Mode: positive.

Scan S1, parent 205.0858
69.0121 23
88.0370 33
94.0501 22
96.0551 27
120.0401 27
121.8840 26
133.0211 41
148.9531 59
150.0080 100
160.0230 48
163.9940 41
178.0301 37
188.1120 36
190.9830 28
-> Formula: undetermined. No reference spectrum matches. tR 38.7 min.

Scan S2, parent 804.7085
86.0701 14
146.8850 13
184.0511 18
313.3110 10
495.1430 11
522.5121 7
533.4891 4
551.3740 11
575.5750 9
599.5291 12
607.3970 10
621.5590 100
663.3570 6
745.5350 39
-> Best ion formula, uncertain: C50H94NO6+. Some main peaks are unassigned, so the spectrum may be mixed. tR 38.8 min.

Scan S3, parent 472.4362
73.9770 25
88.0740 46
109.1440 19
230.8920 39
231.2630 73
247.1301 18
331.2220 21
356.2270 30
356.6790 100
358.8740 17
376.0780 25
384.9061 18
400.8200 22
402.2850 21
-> Best ion formula, uncertain: C28H58NO4+. This ion alone may not settle the call. tR 38.8 min.

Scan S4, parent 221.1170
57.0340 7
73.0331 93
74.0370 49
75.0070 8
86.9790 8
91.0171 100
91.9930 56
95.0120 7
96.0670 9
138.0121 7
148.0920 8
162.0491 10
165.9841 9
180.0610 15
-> Main product ions: 95.0120 C5H3O2+, 75.0070 C2H3O3+, 57.0340 C3H5O+. Best ion formula, uncertain: C13H17O3+. Some main peaks are unassigned, so the spectrum may be mixed. tR 38.8 min.

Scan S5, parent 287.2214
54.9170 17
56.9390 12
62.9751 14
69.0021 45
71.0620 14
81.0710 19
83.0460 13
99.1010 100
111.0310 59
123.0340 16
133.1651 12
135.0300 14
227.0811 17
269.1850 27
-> Formula: undetermined. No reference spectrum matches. tR 38.8 min.

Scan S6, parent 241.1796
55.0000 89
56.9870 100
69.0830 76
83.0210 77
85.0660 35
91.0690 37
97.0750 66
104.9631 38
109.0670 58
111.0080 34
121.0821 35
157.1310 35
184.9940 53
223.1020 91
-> Formula: undetermined. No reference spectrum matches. tR 38.8 min.

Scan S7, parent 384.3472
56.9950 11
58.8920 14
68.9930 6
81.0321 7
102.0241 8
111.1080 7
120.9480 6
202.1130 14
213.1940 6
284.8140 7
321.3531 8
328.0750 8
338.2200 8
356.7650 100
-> Best ion formula, uncertain: C23H46NO3+. Some main peaks are unassigned, so the spectrum may be mixed. tR 38.8 min.

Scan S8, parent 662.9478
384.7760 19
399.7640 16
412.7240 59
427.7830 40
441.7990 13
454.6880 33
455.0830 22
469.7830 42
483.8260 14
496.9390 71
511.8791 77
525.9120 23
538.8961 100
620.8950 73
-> Likely inorganic or metal-containing ion. tR 38.8 min.

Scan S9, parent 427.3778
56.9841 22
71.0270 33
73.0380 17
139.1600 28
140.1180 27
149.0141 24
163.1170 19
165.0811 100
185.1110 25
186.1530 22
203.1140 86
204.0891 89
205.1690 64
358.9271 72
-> Ion formula C26H51O4+; adduct and structure open. A better scan would help confirm this. Some main peaks are unassigned, so the spectrum may be mixed. tR 38.8 min.

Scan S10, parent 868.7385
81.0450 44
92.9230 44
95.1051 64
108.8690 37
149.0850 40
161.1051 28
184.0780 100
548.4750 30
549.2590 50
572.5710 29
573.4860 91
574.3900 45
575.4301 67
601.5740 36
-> Main product ions: 575.4301 C35H59O6+, 573.4860 C37H65O4+. Ion formula C55H98NO6+; adduct and structure open. Some main peaks are unassigned, so the spectrum may be mixed. tR 38.8 min.

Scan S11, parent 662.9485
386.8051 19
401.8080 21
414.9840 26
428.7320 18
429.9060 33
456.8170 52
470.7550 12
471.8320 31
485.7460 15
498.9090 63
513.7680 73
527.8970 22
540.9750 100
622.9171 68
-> Likely inorganic or metal-containing ion. tR 38.8 min.

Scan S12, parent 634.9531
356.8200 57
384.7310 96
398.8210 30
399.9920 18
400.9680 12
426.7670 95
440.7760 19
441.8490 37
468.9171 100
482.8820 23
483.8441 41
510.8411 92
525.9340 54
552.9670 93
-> Likely inorganic or metal-containing ion. tR 38.8 min.

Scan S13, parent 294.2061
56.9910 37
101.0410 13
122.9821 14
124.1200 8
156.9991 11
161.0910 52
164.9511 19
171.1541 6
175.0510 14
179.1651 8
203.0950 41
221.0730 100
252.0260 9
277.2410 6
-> Best ion formula, uncertain: C17H28NO3+. Some main peaks are unassigned, so the spectrum may be mixed. tR 38.8 min.

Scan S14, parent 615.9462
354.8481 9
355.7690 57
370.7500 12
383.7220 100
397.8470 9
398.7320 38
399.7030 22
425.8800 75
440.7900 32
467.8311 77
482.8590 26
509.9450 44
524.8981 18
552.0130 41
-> Likely inorganic or metal-containing ion. tR 38.8 min.

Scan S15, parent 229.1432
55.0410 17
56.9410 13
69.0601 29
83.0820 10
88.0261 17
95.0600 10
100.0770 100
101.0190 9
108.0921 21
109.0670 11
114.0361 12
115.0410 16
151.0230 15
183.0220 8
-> Best ion formula, uncertain: C12H21O4+. This ion alone may not settle the call. Some main peaks are unassigned, so the spectrum may be mixed. tR 38.8 min.

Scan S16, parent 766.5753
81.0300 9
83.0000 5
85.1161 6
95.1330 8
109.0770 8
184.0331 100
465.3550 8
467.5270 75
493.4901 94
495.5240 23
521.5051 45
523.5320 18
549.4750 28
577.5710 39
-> Best ion formula, uncertain: C44H81NO7P+. A better scan would help confirm this. tR 38.8 min.

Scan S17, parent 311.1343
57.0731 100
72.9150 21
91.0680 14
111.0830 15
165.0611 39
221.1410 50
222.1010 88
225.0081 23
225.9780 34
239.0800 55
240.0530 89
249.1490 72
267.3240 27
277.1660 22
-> Likely siloxane background ion. A better scan would help confirm this. tR 38.8 min.

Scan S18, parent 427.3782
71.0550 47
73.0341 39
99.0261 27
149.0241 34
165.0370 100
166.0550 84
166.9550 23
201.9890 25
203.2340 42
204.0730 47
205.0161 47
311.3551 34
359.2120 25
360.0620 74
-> Ion formula C26H51O4+; adduct and structure open. A better scan would help confirm this. Some main peaks are unassigned, so the spectrum may be mixed. tR 38.8 min.

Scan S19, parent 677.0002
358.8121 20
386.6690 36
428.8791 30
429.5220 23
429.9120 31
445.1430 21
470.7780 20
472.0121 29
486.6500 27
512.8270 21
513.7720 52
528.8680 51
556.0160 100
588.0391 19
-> Likely inorganic or metal-containing ion. tR 38.8 min.

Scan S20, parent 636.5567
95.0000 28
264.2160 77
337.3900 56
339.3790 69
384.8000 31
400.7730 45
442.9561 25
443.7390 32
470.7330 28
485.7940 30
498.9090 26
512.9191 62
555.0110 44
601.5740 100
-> Best ion formula, uncertain: C39H74NO5+. A better scan would help confirm this. Some main peaks are unassigned, so the spectrum may be mixed. tR 38.8 min.

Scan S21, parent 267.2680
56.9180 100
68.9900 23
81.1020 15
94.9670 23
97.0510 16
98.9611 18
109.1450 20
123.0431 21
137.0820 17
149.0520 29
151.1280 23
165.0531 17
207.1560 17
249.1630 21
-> Formula: undetermined. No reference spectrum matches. tR 38.8 min.

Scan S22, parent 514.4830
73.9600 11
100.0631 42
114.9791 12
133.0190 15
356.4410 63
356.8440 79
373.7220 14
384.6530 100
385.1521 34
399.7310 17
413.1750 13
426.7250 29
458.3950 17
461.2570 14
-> Best ion formula, uncertain: C31H64NO4+. Some main peaks are unassigned, so the spectrum may be mixed. tR 38.8 min.

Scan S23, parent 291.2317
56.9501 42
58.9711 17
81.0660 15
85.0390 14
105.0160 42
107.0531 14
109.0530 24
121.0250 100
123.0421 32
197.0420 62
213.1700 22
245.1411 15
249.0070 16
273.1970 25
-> Formula: undetermined. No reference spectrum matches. tR 38.8 min.

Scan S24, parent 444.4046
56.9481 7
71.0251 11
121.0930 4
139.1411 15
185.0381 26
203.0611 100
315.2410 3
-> Best ion formula, uncertain: C26H54NO4+. A better scan would help confirm this. Some main peaks are unassigned, so the spectrum may be mixed. tR 38.8 min.

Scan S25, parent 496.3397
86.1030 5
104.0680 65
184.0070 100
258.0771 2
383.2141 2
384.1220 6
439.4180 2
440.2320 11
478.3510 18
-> Ion formula C24H51NO7P+; adduct and structure open. A better scan would help confirm this. tR 38.8 min.

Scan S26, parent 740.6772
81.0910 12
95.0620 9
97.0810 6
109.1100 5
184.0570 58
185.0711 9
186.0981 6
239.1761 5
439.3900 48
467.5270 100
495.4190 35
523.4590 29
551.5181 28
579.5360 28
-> Best ion formula, uncertain: C45H90NO6+. tR 38.8 min.

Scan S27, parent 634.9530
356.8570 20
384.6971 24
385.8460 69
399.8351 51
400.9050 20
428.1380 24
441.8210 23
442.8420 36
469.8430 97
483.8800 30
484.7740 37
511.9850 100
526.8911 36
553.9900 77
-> Likely inorganic or metal-containing ion. tR 38.8 min.

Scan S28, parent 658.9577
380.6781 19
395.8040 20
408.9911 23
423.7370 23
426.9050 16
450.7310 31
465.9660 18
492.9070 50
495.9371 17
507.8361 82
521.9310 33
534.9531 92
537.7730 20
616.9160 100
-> Likely inorganic or metal-containing ion. tR 38.8 min.

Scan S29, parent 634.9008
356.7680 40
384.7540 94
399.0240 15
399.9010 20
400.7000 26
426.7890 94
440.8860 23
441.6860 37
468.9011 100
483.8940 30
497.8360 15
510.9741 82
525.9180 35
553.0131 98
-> Likely inorganic or metal-containing ion. tR 38.8 min.

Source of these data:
Species: Homo sapiens
Instrument: Orbitrap Eclipse
Study design: Lipidomics of NIST SRM 1950 reference plasma was used to test a capillary LC/nanoelectrospray method on an Orbitrap Tribrid instrument. MS/MS acquisition in the Orbitrap analyzer was compared with acquisition in the quadrupole linear ion trap (QLT), each in triplicate.
Sample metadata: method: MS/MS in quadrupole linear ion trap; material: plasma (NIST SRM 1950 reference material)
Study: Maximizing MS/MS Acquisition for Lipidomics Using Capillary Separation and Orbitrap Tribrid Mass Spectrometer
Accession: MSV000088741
